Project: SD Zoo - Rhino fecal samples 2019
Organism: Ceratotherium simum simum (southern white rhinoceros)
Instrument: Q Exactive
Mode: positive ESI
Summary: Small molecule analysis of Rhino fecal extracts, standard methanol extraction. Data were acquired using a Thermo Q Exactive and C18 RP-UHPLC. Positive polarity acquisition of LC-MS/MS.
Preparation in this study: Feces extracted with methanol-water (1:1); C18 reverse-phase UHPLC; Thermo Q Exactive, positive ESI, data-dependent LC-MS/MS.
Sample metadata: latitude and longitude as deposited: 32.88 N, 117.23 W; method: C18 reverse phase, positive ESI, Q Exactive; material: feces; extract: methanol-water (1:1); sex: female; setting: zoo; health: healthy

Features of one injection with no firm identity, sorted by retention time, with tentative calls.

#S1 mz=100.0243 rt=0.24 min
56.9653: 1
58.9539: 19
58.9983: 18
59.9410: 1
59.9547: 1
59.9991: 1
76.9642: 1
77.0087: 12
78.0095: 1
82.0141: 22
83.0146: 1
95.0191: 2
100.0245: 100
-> Likely magnesium adduct ion: MgC2H6NO2+. Estimated probability 0.74.

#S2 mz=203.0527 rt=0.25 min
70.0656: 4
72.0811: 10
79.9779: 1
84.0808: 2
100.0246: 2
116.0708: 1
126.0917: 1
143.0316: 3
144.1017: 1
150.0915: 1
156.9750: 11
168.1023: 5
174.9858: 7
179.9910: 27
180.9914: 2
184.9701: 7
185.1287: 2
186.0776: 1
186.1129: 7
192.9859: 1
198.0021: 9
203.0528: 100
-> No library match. Formula: undetermined. Neutral losses: C2H4O2 to 143.0316.

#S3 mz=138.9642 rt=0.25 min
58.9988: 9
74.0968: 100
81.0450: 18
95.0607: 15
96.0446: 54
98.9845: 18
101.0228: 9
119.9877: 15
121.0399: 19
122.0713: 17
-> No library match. Formula: undetermined.

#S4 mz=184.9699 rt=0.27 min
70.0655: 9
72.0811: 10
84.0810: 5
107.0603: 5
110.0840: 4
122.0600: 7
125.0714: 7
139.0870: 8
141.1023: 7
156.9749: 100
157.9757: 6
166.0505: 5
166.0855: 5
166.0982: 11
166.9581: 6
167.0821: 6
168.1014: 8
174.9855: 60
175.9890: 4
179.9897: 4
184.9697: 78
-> Likely inorganic or metal-containing ion. A better scan would help confirm this. Estimated probability 0.78.

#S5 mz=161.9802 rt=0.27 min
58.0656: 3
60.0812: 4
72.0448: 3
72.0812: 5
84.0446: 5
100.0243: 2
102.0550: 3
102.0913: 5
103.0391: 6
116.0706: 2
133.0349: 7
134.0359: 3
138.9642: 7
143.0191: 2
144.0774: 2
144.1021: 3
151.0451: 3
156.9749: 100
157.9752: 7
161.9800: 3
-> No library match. Formula: undetermined.

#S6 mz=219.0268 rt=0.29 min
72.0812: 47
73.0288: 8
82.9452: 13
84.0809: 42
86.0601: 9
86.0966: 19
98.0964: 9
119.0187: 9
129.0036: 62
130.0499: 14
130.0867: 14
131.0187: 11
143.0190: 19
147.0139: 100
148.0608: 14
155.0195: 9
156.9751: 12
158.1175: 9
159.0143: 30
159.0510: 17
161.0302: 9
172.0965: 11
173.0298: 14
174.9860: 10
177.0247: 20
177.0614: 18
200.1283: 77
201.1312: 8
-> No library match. Formula: undetermined. By mass alone: 130.0499 C5H8NO3+, 86.0601 C4H8NO+, 73.0288 C3H5O2+.

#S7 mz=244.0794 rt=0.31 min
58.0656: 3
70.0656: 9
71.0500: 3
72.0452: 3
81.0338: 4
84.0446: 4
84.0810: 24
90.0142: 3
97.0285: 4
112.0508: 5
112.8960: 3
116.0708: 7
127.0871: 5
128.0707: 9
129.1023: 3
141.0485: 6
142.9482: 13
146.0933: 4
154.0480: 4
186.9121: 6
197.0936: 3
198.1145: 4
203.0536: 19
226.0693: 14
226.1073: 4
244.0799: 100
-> Ion C8H15NNaO6+, likely [M+Na]+ of C8H15NO6; structure open. A better scan would help confirm this. Estimated probability 0.76.

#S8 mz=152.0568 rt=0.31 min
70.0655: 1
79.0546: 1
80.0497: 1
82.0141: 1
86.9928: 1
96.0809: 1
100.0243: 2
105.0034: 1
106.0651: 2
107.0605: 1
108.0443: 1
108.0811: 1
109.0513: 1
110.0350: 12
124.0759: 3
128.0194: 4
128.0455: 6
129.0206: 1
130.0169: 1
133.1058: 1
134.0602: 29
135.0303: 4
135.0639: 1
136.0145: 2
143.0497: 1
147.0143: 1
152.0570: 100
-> Main product ions: 135.0303 C5H3N4O+, 110.0350 C4H4N3O+. Ion formula C5H6N5O+; adduct and structure open.

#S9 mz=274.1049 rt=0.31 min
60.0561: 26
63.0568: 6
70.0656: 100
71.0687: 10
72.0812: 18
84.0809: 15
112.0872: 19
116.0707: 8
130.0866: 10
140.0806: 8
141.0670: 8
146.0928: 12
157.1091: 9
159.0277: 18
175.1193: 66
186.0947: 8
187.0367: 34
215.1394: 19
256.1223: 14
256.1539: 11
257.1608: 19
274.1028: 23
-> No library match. Formula: undetermined. By mass alone: 146.0928 C5H12N3O2+, 112.0872 C5H10N3+, 84.0809 C5H10N+, 72.0812 C4H10N+, 70.0656 C4H8N+. Often a marker: 84.0809 (lysine or pipecolate immonium), 70.0656 (proline immonium); isomers are possible.

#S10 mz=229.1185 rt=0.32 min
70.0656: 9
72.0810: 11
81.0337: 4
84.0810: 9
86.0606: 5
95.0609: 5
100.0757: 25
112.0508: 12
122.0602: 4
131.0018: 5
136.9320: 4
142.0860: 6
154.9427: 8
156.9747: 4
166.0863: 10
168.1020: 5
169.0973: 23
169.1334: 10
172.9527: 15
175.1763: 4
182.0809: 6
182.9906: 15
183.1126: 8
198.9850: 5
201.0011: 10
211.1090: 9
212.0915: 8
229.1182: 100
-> Tentative composition C10H17N2O4+. Estimated probability 0.85.

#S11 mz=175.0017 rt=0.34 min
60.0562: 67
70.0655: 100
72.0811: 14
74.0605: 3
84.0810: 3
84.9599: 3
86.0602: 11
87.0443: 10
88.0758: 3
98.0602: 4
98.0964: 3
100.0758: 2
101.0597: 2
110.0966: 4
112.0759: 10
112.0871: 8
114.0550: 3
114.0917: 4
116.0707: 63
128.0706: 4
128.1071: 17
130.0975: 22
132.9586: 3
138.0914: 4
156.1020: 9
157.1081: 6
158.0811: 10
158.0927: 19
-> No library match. Formula: undetermined.

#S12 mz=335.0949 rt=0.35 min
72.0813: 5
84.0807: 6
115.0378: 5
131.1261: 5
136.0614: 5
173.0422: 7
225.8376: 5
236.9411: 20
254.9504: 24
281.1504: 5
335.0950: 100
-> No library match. Formula: undetermined. Neutral losses: C6H10O5 to 173.0422. By mass alone: 84.0807 C5H10N+, 72.0813 C4H10N+. Often a marker: 84.0807 (lysine or pipecolate immonium); isomers are possible.

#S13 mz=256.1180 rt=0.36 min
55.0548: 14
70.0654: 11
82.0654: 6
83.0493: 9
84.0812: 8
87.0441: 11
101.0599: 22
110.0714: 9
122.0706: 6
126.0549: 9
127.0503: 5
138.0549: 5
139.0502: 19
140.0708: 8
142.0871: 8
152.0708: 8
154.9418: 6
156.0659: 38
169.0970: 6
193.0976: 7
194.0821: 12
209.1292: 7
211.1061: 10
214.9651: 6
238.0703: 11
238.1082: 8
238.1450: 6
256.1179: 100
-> Fragment formulas: 156.0659 C7H10NO3+, 101.0599 C5H9O2+. Ion C12H18NO5+, likely [M+H]+ of C12H17NO5; structure open. Estimated probability 0.78.

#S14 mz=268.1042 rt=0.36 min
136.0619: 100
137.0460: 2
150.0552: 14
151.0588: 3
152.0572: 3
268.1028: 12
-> Main product ions: 150.0552 C8H8NO2+, 136.0619 C5H6N5+. [M+H]+ of C10H13N5O4, probably Adenosine, Nc1ncnc2c1ncn2C1OC(CO)C(O)C1O. Likely class: Purine nucleosides. Estimated probability 0.76.
Structure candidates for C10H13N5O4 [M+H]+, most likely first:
- 0.76 Adenosine, Nc1ncnc2c1ncn2C1OC(CO)C(O)C1O
- 0.24 none of these

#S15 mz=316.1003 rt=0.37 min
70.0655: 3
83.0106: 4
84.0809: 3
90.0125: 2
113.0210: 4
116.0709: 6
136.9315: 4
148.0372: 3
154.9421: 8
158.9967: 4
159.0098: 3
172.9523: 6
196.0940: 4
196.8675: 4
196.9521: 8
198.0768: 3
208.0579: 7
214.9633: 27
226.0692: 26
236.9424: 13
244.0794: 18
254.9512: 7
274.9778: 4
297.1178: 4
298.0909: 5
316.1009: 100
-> Fragment formulas: 244.0794 C8H15NNaO6+, 226.0692 C8H13NNaO5+. Ion formula C11H19NNaO8+; adduct and structure open.

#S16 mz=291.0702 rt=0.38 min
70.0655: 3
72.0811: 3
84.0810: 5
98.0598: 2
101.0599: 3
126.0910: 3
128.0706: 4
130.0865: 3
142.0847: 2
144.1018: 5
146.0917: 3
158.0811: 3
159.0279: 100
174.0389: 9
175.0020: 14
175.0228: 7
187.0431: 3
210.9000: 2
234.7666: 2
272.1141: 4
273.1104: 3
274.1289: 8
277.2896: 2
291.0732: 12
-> Peaks explained: 175.0228 C5H4N4NaO2+, 159.0279 C5H4N4NaO+, 128.0706 C6H10NO2+, 84.0810 C5H10N+. [M+Na]+ of C10H12N4O5, probably Inosine, O=c1nc[nH]c2c1ncn2C1OC(CO)C(O)C1O. Likely class: Purine nucleosides. Estimated probability 0.78.
Structure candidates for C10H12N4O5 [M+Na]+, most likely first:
- 0.78 Inosine, O=c1nc[nH]c2c1ncn2C1OC(CO)C(O)C1O
- 0.22 none of these

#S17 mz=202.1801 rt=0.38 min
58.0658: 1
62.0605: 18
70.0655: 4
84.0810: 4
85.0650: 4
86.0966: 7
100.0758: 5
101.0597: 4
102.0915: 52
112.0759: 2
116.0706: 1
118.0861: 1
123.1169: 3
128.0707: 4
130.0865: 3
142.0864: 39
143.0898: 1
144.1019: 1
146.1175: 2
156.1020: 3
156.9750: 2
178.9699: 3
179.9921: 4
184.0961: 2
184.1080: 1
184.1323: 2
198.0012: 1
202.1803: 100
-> Main product ions: 102.0915 C5H12NO+, 62.0605 C2H8NO+. Tentatively 4-Hydroxy-1-(2-hydroxyethyl)-2,2,6,6-tetramethylpiperidine, CC1(C)CC(O)CC(C)(C)N1CCO or a related isomer (C11H23NO2, [M+H]+). Estimated probability 0.69.
Structure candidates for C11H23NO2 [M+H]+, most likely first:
- 0.43 4-Hydroxy-1-(2-hydroxyethyl)-2,2,6,6-tetramethylpiperidine, CC1(C)CC(O)CC(C)(C)N1CCO
- 0.07 1-(2-hydroxyethyl)-2,2,5,5-tetramethylpiperidin-4-ol, CC1(C)CN(CCO)C(C)(C)CC1O
- 0.03 2,2-diethyl-1-hydroxy-6,6-dimethylpiperidin-4-ol, CCC1(CC)CC(O)CC(C)(C)N1O
- 0.03 1-hydroxy-2,2,6-trimethyl-6-propylpiperidin-4-ol, CCCC1(C)CC(O)CC(C)(C)N1O
- 0.44 none of these

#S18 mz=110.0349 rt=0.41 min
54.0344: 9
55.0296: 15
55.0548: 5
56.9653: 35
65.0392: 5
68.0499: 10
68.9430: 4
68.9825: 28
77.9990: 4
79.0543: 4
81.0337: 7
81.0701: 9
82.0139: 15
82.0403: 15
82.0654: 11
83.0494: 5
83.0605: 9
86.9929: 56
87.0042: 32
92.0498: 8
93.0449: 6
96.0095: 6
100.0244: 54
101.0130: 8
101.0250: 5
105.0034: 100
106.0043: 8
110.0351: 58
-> Ion formula C4H4N3O+; adduct and structure open. Possibly formed in the source. Much of the strong signal is not assigned to this ion.

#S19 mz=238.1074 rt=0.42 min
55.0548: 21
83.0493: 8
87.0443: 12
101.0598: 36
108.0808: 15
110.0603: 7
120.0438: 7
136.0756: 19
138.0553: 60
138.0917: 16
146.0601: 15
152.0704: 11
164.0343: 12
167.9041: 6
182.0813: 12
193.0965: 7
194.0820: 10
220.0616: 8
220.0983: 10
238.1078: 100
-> Assigned ions: 138.0553 C7H8NO2+, 101.0598 C5H9O2+. Ion C12H16NO4+, likely [M+H]+ of C12H15NO4; structure open. Estimated probability 0.81.
